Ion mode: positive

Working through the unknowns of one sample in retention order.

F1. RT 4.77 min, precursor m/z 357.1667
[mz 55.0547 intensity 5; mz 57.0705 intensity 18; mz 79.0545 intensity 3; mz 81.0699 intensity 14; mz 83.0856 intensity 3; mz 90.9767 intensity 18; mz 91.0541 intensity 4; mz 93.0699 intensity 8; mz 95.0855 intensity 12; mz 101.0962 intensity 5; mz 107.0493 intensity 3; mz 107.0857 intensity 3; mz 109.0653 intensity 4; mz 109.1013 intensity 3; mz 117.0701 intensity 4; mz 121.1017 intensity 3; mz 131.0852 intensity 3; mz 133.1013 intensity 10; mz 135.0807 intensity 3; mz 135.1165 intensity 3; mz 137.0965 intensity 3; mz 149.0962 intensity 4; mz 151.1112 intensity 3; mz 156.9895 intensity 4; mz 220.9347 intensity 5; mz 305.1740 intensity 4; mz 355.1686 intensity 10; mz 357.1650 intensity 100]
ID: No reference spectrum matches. Formula: undetermined. Fragments with one fitting formula: 137.0965 C9H13O+, 135.1165 C10H15+, 135.0807 C9H11O+, 133.1013 C10H13+, 131.0852 C10H11+, 121.1017 C9H13+, 117.0701 C9H9+, 109.1013 C8H13+, 109.0653 C7H9O+, 107.0857 C8H11+, 107.0493 C7H7O+, 101.0962 C6H13O+, 95.0855 C7H11+, 93.0699 C7H9+, 91.0541 C7H7+, 83.0856 C6H11+, 81.0699 C6H9+, 79.0545 C6H7+, 57.0705 C4H9+, 55.0547 C4H7+. Commonly read as 91.0541 (benzyl or tropylium), though other structures fit.

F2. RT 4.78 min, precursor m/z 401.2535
[mz 67.0554 intensity 17; mz 79.0553 intensity 16; mz 81.0709 intensity 27; mz 91.0553 intensity 11 [C7H7+]; mz 93.0700 intensity 31 [C7H9+]; mz 95.0856 intensity 27 [C7H11+]; mz 105.0700 intensity 11 [C8H9+]; mz 107.0857 intensity 22 [C8H11+]; mz 109.1013 intensity 14 [C8H13+]; mz 119.0857 intensity 13 [C9H11+]; mz 121.1013 intensity 55 [C9H13+]; mz 131.0856 intensity 14 [C10H11+]; mz 133.1013 intensity 21 [C10H13+]; mz 135.1169 intensity 40 [C10H15+]; mz 145.1013 intensity 15 [C11H13+]; mz 147.1170 intensity 15 [C11H15+]; mz 159.1171 intensity 10 [C12H15+]; mz 163.1120 intensity 11 [C11H15O+]; mz 175.1118 intensity 14 [C12H15O+]; mz 227.1798 intensity 14; mz 245.1904 intensity 15; mz 255.1744 intensity 17 [C18H23O+]; mz 263.2006 intensity 41 [C17H27O2+]; mz 273.1848 intensity 51 [C18H25O2+]; mz 291.1952 intensity 87 [C18H27O3+]; mz 365.2329 intensity 44 [C21H33O5+]; mz 383.2436 intensity 100 [C21H35O6+]; mz 384.2484 intensity 11]
ID: C21H37O7+; most likely C21H36O7 as [M+H]+. No structure assigned. Estimated probability 0.88.

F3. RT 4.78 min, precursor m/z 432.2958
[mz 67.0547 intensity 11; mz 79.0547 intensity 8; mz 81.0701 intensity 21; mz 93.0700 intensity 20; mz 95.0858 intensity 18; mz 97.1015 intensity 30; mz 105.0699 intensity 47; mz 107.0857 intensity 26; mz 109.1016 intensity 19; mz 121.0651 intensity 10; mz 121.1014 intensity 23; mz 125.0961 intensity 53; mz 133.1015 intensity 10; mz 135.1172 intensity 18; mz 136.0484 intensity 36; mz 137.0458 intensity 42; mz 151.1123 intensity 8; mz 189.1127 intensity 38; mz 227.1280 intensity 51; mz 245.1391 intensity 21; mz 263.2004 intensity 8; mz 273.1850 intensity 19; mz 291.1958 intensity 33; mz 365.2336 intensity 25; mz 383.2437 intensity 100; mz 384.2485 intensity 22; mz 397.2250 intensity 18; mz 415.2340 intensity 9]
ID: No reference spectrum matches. Formula: undetermined. Fragments with one fitting formula: 151.1123 C10H15O+, 135.1172 C10H15+, 133.1015 C10H13+, 121.1014 C9H13+, 121.0651 C8H9O+, 109.1016 C8H13+, 107.0857 C8H11+, 105.0699 C8H9+, 97.1015 C7H13+, 95.0858 C7H11+, 93.0700 C7H9+, 81.0701 C6H9+, 79.0547 C6H7+, 67.0547 C5H7+.

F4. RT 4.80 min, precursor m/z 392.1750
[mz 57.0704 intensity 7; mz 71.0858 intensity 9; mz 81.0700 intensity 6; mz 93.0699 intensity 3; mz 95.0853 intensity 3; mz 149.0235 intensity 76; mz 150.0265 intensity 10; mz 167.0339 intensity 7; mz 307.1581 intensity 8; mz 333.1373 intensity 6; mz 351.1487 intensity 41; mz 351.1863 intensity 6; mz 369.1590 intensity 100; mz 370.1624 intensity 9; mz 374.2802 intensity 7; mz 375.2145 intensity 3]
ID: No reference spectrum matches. Formula: undetermined. Fragments with one fitting formula: 81.0700 C6H9+, 71.0858 C5H11+, 57.0704 C4H9+.

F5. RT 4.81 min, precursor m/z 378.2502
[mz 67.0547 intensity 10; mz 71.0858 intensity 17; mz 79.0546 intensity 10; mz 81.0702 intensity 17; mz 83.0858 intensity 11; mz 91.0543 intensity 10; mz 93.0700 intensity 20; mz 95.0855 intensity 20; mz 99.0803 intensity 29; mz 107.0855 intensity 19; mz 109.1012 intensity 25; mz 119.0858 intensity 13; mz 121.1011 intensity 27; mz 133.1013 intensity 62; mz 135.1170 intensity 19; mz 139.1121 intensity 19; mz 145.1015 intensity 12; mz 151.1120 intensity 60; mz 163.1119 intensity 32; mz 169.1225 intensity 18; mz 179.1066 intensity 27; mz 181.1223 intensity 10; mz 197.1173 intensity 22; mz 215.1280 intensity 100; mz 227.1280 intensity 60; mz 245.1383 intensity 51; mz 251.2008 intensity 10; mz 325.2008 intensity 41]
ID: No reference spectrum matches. Formula candidates: C18H36NO7+ 0.31. Fragments with one fitting formula: 163.1119 C11H15O+, 151.1120 C10H15O+, 145.1015 C11H13+, 139.1121 C9H15O+, 135.1170 C10H15+, 133.1013 C10H13+, 121.1011 C9H13+, 119.0858 C9H11+, 109.1012 C8H13+, 107.0855 C8H11+, 95.0855 C7H11+, 93.0700 C7H9+, 91.0543 C7H7+, 83.0858 C6H11+, 81.0702 C6H9+, 79.0546 C6H7+, 71.0858 C5H11+, 67.0547 C5H7+.

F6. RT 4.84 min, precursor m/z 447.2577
[mz 55.0548 intensity 9 [C4H7+]; mz 67.0546 intensity 17 [C5H7+]; mz 69.0703 intensity 20 [C5H9+]; mz 79.0546 intensity 19 [C6H7+]; mz 81.0701 intensity 34 [C6H9+]; mz 83.0858 intensity 30 [C6H11+]; mz 93.0700 intensity 22 [C7H9+]; mz 95.0857 intensity 16 [C7H11+]; mz 97.1014 intensity 72 [C7H13+]; mz 107.0855 intensity 25 [C8H11+]; mz 109.1011 intensity 9 [C8H13+]; mz 121.1015 intensity 51 [C9H13+]; mz 125.0963 intensity 87 [C8H13O+]; mz 135.0801 intensity 13 [C9H11O+]; mz 137.0459 intensity 35; mz 139.1119 intensity 68 [C9H15O+]; mz 140.0684 intensity 7; mz 149.0965 intensity 14 [C10H13O+]; mz 171.1021 intensity 8 [C9H15O3+]; mz 185.1177 intensity 7 [C10H17O3+]; mz 189.1127 intensity 62 [C9H17O4+]; mz 203.1279 intensity 67 [C10H19O4+]; mz 227.1284 intensity 92 [C12H19O4+]; mz 241.1436 intensity 100 [C13H21O4+]; mz 245.1383 intensity 40 [C12H21O5+]; mz 259.1543 intensity 21 [C13H23O5+]; mz 411.2382 intensity 46 [C22H35O7+]; mz 429.2501 intensity 75 [C22H37O8+]]
ID: Best ion formula, uncertain: C22H39O9+.

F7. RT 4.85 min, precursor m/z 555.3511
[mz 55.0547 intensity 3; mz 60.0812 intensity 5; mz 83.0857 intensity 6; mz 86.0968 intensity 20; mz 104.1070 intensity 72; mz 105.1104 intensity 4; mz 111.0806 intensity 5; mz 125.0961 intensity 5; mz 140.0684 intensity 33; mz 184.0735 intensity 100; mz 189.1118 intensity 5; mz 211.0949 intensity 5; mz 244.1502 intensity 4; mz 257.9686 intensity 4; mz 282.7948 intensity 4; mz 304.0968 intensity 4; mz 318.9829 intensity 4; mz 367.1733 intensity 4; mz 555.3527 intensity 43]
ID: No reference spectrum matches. Formula: undetermined. Fragments with one fitting formula: 104.1070 C5H14NO+, 86.0968 C5H12N+, 83.0857 C6H11+. Commonly read as 104.1070 (choline), though other structures fit.

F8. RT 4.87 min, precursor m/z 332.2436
[mz 67.0546 intensity 18 [C5H7+]; mz 81.0701 intensity 34 [C6H9+]; mz 83.0857 intensity 8 [C6H11+]; mz 93.0699 intensity 10 [C7H9+]; mz 95.0857 intensity 37 [C7H11+]; mz 97.1014 intensity 8 [C7H13+]; mz 107.0855 intensity 11 [C8H11+]; mz 109.1013 intensity 32 [C8H13+]; mz 114.0664 intensity 13; mz 119.0856 intensity 9 [C9H11+]; mz 121.1012 intensity 15 [C9H13+]; mz 123.1169 intensity 13 [C9H15+]; mz 133.1012 intensity 12 [C10H13+]; mz 135.1165 intensity 12 [C10H15+]; mz 139.0756 intensity 15 [C8H11O2+]; mz 139.1119 intensity 7 [C9H15O+]; mz 149.0598 intensity 10 [C9H9O2+]; mz 149.1327 intensity 9 [C11H17+]; mz 151.1122 intensity 12 [C10H15O+]; mz 153.0913 intensity 36 [C9H13O2+]; mz 167.1066 intensity 11 [C10H15O2+]; mz 215.1799 intensity 26 [C16H23+]; mz 233.1904 intensity 24 [C16H25O+]; mz 251.2006 intensity 81 [C16H27O2+]; mz 261.1849 intensity 35 [C17H25O2+]; mz 279.1956 intensity 100 [C17H27O3+]; mz 280.1972 intensity 8; mz 297.2059 intensity 37 [C17H29O4+]]
ID: [M+NH4]+ of C17H30O5; a weak lead is 5-oxoheptadecanedioic acid, O=C(O)CCCCCCCCCCCC(=O)CCCC(=O)O or something close to it. Estimated probability 0.51.
Possible structures for C17H30O5 [M+NH4]+ (probability): 9-oxoheptadecanedioic acid, O=C(O)CCCCCCCC(=O)CCCCCCCC(=O)O, p=30%; 5-oxoheptadecanedioic acid, O=C(O)CCCCCCCCCCCC(=O)CCCC(=O)O, p=4%; 6-oxoheptadecanedioic acid, O=C(O)CCCCCCCCCCC(=O)CCCCC(=O)O, p=3%; none of these, p=63%

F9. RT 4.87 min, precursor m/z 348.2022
[mz 67.0546 intensity 7 [C5H7+]; mz 69.0338 intensity 4; mz 81.0701 intensity 5 [C6H9+]; mz 83.0857 intensity 3; mz 93.0701 intensity 4; mz 95.0856 intensity 3; mz 107.0856 intensity 3; mz 109.1014 intensity 16 [C8H13+]; mz 113.0598 intensity 100 [C6H9O2+]; mz 114.0635 intensity 3; mz 125.0962 intensity 4; mz 149.1327 intensity 4; mz 155.1068 intensity 13 [C9H15O2+]; mz 173.1175 intensity 37 [C9H17O3+]; mz 189.1126 intensity 3; mz 195.1382 intensity 6 [C12H19O2+]; mz 277.2162 intensity 6; mz 295.2275 intensity 3]
ID: [M+NH4]+ of C16H26O7; best candidate, uncertain: Tetraethylene glycol dimethacrylate, C=C(C)C(=O)OCCOCCOCCOCCOC(=O)C(=C)C. Estimated probability 0.57.
Possible structures for C16H26O7 [M+NH4]+ (probability): Tetraethylene glycol dimethacrylate, C=C(C)C(=O)OCCOCCOCCOCCOC(=O)C(=C)C, p=57%; none of these, p=43%

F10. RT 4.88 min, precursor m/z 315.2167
[mz 67.0546 intensity 42 [C5H7+]; mz 69.0703 intensity 19 [C5H9+]; mz 81.0701 intensity 92 [C6H9+]; mz 83.0860 intensity 26 [C6H11+]; mz 93.0701 intensity 28 [C7H9+]; mz 95.0856 intensity 84 [C7H11+]; mz 97.1014 intensity 23 [C7H13+]; mz 107.0857 intensity 29 [C8H11+]; mz 109.1013 intensity 69 [C8H13+]; mz 119.0858 intensity 21 [C9H11+]; mz 121.1012 intensity 35 [C9H13+]; mz 123.1167 intensity 39 [C9H15+]; mz 131.0858 intensity 18 [C10H11+]; mz 133.1013 intensity 23 [C10H13+]; mz 135.1169 intensity 25 [C10H15+]; mz 137.0962 intensity 22 [C9H13O+]; mz 139.0756 intensity 22 [C8H11O2+]; mz 149.0598 intensity 37 [C9H9O2+]; mz 151.1121 intensity 21 [C10H15O+]; mz 153.0912 intensity 47 [C9H13O2+]; mz 159.1173 intensity 17 [C12H15+]; mz 167.1071 intensity 18 [C10H15O2+]; mz 215.1798 intensity 47 [C16H23+]; mz 233.1901 intensity 35 [C16H25O+]; mz 251.2009 intensity 88 [C16H27O2+]; mz 261.1844 intensity 49 [C17H25O2+]; mz 279.1953 intensity 100 [C17H27O3+]; mz 297.2062 intensity 22 [C17H29O4+]]
ID: C17H31O5+; most likely C17H30O5 as [M+H]+. No structure assigned. Estimated probability 0.88.
Possible structures for C17H30O5 [M+H]+ (probability): 9-oxoheptadecanedioic acid, O=C(O)CCCCCCCC(=O)CCCCCCCC(=O)O, p=20%; O=C(O)CCCCCCCCC(=O)CCCCCCC(=O)O (in silico), p=4%; none of these, p=76%

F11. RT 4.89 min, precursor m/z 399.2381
[mz 55.0548 intensity 17 [C4H7+]; mz 59.0498 intensity 10 [C3H7O+]; mz 67.0546 intensity 71 [C5H7+]; mz 69.0340 intensity 9 [C4H5O+]; mz 69.0704 intensity 10 [C5H9+]; mz 71.0859 intensity 9 [C5H11+]; mz 79.0546 intensity 13 [C6H7+]; mz 81.0701 intensity 17 [C6H9+]; mz 83.0858 intensity 30 [C6H11+]; mz 91.0545 intensity 5 [C7H7+]; mz 93.0700 intensity 14 [C7H9+]; mz 95.0857 intensity 15 [C7H11+]; mz 97.1014 intensity 63 [C7H13+]; mz 107.0857 intensity 17 [C8H11+]; mz 109.1014 intensity 100 [C8H13+]; mz 111.0807 intensity 9 [C7H11O+]; mz 119.0858 intensity 10 [C9H11+]; mz 125.0962 intensity 83 [C8H13O+]; mz 131.0858 intensity 4 [C10H11+]; mz 135.0806 intensity 5 [C9H11O+]; mz 153.0912 intensity 5 [C9H13O2+]; mz 155.1068 intensity 4 [C9H15O2+]; mz 156.0391 intensity 5; mz 171.1011 intensity 9 [C9H15O3+]; mz 173.1175 intensity 23 [C9H17O3+]; mz 189.1124 intensity 62 [C9H17O4+]; mz 227.1282 intensity 44 [C12H19O4+]; mz 301.2130 intensity 5]
ID: C21H35O7+; most likely C21H34O7 as [M+H]+. No structure assigned. Estimated probability 0.71.

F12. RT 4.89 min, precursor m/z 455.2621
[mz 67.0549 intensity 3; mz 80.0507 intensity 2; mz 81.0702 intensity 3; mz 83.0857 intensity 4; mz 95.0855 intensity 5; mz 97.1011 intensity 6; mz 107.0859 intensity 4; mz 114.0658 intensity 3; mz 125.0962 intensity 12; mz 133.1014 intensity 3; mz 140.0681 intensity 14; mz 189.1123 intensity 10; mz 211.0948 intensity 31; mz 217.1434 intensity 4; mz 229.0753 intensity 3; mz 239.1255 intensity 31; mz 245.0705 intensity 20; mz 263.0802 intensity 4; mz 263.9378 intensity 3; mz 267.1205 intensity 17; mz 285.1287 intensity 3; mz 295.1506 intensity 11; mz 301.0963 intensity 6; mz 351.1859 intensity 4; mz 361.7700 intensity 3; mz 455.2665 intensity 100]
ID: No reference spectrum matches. Formula: undetermined. Fragments with one fitting formula: 133.1014 C10H13+, 125.0962 C8H13O+, 114.0658 C4H8N3O+, 107.0859 C8H11+, 97.1011 C7H13+, 95.0855 C7H11+, 83.0857 C6H11+, 81.0702 C6H9+, 67.0549 C5H7+.

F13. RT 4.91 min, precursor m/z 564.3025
[mz 55.0548 intensity 5 [C4H7+]; mz 67.0548 intensity 3; mz 79.0545 intensity 5 [C6H7+]; mz 83.0856 intensity 10 [C6H11+]; mz 87.0442 intensity 5 [C4H7O2+]; mz 97.1014 intensity 43 [C7H13+]; mz 104.1068 intensity 15; mz 107.0857 intensity 13 [C8H11+]; mz 115.0391 intensity 10 [C5H7O3+]; mz 125.0963 intensity 71 [C8H13O+]; mz 135.0806 intensity 4; mz 137.0456 intensity 8; mz 143.1064 intensity 4; mz 153.0908 intensity 3; mz 171.0659 intensity 3; mz 171.1017 intensity 4 [C9H15O3+]; mz 189.1123 intensity 67 [C9H17O4+]; mz 220.1069 intensity 3; mz 227.1280 intensity 100 [C12H19O4+]; mz 228.1319 intensity 4; mz 245.1384 intensity 26 [C12H21O5+]; mz 341.1601 intensity 5 [C17H25O7+]; mz 359.1709 intensity 42 [C17H27O8+]; mz 397.2231 intensity 27 [C21H33O7+]; mz 415.2331 intensity 94 [C21H35O8+]; mz 416.2373 intensity 9; mz 505.2852 intensity 3]
ID: Best ion formula, uncertain: C26H46NO12+. This spectrum alone may not be enough to confirm it. Estimated probability 0.58.

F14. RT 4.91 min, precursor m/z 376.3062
[mz 67.0546 intensity 34 [C5H7+]; mz 69.0702 intensity 29 [C5H9+]; mz 79.0545 intensity 21 [C6H7+]; mz 81.0701 intensity 83 [C6H9+]; mz 83.0858 intensity 23 [C6H11+]; mz 85.0649 intensity 36 [C5H9O+]; mz 93.0700 intensity 29 [C7H9+]; mz 95.0856 intensity 100 [C7H11+]; mz 97.0649 intensity 18 [C6H9O+]; mz 97.1012 intensity 17 [C7H13+]; mz 99.0806 intensity 19 [C6H11O+]; mz 107.0856 intensity 35 [C8H11+]; mz 109.1013 intensity 41 [C8H13+]; mz 119.0856 intensity 19 [C9H11+]; mz 121.1012 intensity 42 [C9H13+]; mz 135.1169 intensity 39 [C10H15+]; mz 147.1170 intensity 41 [C11H15+]; mz 155.1068 intensity 53 [C9H15O2+]; mz 165.1273 intensity 39 [C11H17O+]; mz 183.1382 intensity 48 [C11H19O2+]; mz 187.1479 intensity 18 [C14H19+]; mz 201.1487 intensity 75 [C11H21O3+]; mz 217.1436 intensity 20 [C11H21O4+]; mz 223.1697 intensity 57; mz 227.1279 intensity 34; mz 305.2471 intensity 51 [C20H33O2+]; mz 323.2571 intensity 19 [C20H35O3+]; mz 341.1961 intensity 27]
ID: C20H42NO5+; most likely C20H38O5 as [M+NH4]+. No structure assigned. Estimated probability 0.77.

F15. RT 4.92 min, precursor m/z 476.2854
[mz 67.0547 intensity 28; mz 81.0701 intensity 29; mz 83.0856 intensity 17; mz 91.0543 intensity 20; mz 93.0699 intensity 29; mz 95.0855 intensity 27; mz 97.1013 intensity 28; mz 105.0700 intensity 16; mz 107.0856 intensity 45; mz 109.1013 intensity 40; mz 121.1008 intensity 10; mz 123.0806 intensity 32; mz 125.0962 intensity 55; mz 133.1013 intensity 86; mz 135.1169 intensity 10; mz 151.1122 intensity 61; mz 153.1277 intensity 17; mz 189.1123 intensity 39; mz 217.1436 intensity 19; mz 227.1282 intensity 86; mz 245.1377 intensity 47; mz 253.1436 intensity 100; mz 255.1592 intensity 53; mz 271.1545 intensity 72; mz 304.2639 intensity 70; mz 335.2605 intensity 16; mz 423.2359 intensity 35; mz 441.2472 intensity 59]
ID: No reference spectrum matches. Formula candidates: C23H42NO9+ 0.76. Under C23H42NO9+: main product ions: 441.2472 C23H37O8+, 423.2359 C23H35O7+, 304.2639 C20H34NO+, 271.1545 C14H23O5+, 255.1592 C14H23O4+, 253.1436 C14H21O4+, 245.1377 C12H21O5+, 227.1282 C12H19O4+, 217.1436 C11H21O4+, 189.1123 C9H17O4+, 153.1277 C10H17O+, 151.1122 C10H15O+, 135.1169 C10H15+, 133.1013 C10H13+, 125.0962 C8H13O+, 123.0806 C8H11O+, 121.1008 C9H13+, 109.1013 C8H13+, 107.0856 C8H11+, 105.0700 C8H9+, 97.1013 C7H13+, 95.0855 C7H11+, 93.0699 C7H9+, 91.0543 C7H7+, 83.0856 C6H11+, 81.0701 C6H9+, 67.0547 C5H7+. Losses from the precursor: H2O + NH3 to 441.2472.

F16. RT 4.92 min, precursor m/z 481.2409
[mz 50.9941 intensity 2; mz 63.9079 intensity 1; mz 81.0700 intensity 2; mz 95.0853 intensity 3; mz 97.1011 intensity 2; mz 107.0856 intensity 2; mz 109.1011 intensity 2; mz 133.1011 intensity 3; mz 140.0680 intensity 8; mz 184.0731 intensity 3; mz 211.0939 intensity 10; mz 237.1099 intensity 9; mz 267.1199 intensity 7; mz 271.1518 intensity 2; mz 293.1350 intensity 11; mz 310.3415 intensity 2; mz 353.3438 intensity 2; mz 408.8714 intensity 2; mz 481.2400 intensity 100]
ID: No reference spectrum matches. Formula candidates: C23H38NaO9+ 0.32. Fragments with one fitting formula: 133.1011 C10H13+, 109.1011 C8H13+, 107.0856 C8H11+, 97.1011 C7H13+, 95.0853 C7H11+, 81.0700 C6H9+.

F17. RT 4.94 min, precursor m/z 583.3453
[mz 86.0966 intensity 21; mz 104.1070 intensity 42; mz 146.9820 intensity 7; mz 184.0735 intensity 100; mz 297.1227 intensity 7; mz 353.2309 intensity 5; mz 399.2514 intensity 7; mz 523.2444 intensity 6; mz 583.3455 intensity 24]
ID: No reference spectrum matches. Formula: undetermined. Fragments with one fitting formula: 104.1070 C5H14NO+, 86.0966 C5H12N+. Commonly read as 104.1070 (choline), though other structures fit.

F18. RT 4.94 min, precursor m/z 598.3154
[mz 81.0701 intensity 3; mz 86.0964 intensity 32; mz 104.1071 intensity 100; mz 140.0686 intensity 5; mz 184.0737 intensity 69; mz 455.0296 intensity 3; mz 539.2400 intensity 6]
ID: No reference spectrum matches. Formula candidates: C30H49NO9P+ 0.27. Fragments with one fitting formula: 104.1071 C5H14NO+, 86.0964 C5H12N+. Commonly read as 104.1071 (choline), though other structures fit.

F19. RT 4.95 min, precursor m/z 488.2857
[mz 67.0547 intensity 4; mz 81.0701 intensity 4; mz 83.0857 intensity 5 [C6H11+]; mz 95.0856 intensity 6 [C7H11+]; mz 97.1013 intensity 14 [C7H13+]; mz 107.0857 intensity 7 [C8H11+]; mz 121.1014 intensity 4; mz 125.0961 intensity 21 [C8H13O+]; mz 135.1169 intensity 13 [C10H15+]; mz 145.1013 intensity 5 [C11H13+]; mz 163.1120 intensity 30 [C11H15O+]; mz 171.1022 intensity 6 [C9H15O3+]; mz 181.1224 intensity 5 [C11H17O2+]; mz 184.0737 intensity 5; mz 189.1122 intensity 30 [C9H17O4+]; mz 227.1281 intensity 100 [C12H19O4+]; mz 228.1314 intensity 6; mz 245.1385 intensity 52 [C12H21O5+]; mz 283.1534 intensity 21 [C15H23O5+]; mz 453.2483 intensity 26 [C24H37O8+]]
ID: Best ion formula, uncertain: C24H42NO9+. Another ion of the same compound would help confirm this. Estimated probability 0.71.
